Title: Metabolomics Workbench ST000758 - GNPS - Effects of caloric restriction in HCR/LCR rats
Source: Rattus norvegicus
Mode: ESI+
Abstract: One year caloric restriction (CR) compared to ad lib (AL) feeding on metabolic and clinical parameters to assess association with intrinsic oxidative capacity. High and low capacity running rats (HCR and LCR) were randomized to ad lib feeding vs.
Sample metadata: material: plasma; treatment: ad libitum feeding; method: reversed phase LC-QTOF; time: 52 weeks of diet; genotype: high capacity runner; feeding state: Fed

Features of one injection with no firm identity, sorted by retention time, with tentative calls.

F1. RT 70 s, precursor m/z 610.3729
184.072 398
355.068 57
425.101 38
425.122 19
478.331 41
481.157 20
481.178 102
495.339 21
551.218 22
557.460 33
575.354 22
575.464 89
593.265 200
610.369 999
Tentatively the lipid PC 21:1;O2 (C29H56NO10P, [M+H]+).

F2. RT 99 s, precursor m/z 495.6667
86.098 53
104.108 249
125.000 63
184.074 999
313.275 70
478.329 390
By mass alone: 104.108 C5H14NO+, 86.098 C5H12N+.

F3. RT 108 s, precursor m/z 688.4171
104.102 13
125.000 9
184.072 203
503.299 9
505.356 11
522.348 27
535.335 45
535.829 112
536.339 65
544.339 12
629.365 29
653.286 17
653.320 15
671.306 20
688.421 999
Tentatively the lipid PS 29:3 (C35H62NO10P, [M+H]+). Estimated probability 0.52.
Peak formulas, by exact mass: 125.000 C2H6O4P+; 184.072 C5H15NO4P+; 503.299 C22H48O10P+ loss of C13H15N; 536.339 C33H46NO5+ loss of C2H17O5P; 544.339 C28H51NO7P+ loss of C7H12O3; 688.421 C35H63NO10P+ precursor

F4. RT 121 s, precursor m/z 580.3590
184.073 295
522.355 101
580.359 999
Candidate ion formulas, none certain: C28H55NO9P+ 0.29.

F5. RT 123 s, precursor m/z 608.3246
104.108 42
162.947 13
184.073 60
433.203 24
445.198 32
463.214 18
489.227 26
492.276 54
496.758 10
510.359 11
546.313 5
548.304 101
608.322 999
Neutral losses: C2H4O2 to 548.304. By mass alone: 104.108 C5H14NO+.

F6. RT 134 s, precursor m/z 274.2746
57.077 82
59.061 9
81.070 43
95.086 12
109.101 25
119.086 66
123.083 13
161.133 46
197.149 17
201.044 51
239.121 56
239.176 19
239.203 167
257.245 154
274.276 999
Tentative composition C16H36NO2+. This scan alone may not settle the call.

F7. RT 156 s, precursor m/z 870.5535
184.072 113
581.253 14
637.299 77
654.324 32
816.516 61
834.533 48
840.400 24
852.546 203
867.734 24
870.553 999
Neutral losses: H2O to 852.546, 2 H2O to 834.533.

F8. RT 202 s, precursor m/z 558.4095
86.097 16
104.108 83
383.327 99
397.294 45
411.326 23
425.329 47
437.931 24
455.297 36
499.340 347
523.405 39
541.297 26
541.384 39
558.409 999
Candidate ion formulas, none certain: C29H56N3O7+ 0.35. Neutral losses: NH3 to 541.384. By mass alone: 104.108 C5H14NO+.

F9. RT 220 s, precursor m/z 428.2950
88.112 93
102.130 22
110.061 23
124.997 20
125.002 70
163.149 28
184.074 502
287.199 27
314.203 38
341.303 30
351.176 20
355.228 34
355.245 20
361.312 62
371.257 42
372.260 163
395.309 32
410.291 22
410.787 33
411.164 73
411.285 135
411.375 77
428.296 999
By mass alone: 163.149 C12H19+, 88.112 C5H14N+.

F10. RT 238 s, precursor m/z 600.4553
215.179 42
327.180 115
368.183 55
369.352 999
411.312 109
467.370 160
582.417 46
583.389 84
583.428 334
Candidate ion formulas, none certain: C36H62N3O2S+ 0.11. Neutral losses: NH3 to 583.428.

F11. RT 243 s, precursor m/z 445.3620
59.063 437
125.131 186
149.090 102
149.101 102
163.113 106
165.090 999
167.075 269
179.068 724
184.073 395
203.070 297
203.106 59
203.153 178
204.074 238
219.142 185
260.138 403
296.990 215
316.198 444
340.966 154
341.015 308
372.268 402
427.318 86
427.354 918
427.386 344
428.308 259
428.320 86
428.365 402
Neutral losses: H2O to 427.354. By mass alone: 163.113 C11H15O+.

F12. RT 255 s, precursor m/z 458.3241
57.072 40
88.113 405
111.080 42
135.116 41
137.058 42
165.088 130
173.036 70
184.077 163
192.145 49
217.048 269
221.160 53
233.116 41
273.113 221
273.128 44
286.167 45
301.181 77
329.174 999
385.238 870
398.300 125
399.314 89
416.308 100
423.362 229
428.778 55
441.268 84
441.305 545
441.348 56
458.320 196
Tentative composition C26H45NNaO4+. Another ion of the same compound would help confirm this. Estimated probability 0.77.
Peak formulas, by exact mass: 111.080 C7H11O+; 137.058 C6H10NaO2+; 165.088 C8H14NaO2+; 217.048 C10H10NaO4+; 329.174 C18H26NaO4+ loss of C8H19N; 385.238 C22H34NaO4+ loss of C4H11N; 458.320 C26H45NNaO4+ precursor

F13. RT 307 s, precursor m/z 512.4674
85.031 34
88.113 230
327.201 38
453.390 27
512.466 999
Tentative composition C31H62NO4+. Likely class: Fatty Acyls. Estimated probability 0.72.
Peak formulas, by exact mass: 88.113 C5H14N+; 512.466 C31H62NO4+ precursor

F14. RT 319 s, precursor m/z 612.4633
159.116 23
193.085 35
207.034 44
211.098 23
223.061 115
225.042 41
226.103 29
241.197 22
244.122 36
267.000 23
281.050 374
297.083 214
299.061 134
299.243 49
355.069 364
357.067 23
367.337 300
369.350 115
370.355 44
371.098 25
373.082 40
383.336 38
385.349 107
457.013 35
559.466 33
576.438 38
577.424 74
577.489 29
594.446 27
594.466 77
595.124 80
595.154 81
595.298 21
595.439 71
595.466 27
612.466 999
Neutral losses: NH3 to 595.439. By mass alone: 159.116 C12H15+.

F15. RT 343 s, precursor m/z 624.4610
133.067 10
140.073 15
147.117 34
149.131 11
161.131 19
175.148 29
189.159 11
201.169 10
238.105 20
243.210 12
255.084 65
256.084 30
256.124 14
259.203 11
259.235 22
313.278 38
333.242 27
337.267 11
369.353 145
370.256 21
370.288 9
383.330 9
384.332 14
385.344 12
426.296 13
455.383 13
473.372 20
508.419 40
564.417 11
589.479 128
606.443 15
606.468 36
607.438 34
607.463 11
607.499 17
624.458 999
Neutral losses: NH3 to 607.438. By mass alone: 147.117 C11H15+.

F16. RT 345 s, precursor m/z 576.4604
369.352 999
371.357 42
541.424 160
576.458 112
Candidate ion formulas, none certain: C35H62NO5+ 0.79. If right, neutral C35H58O5, [M+NH4]+. Under C35H62NO5+: main product ions: 541.424 C35H57O4+, 369.352 C27H45+. Neutral losses: H2O + NH3 to 541.424.
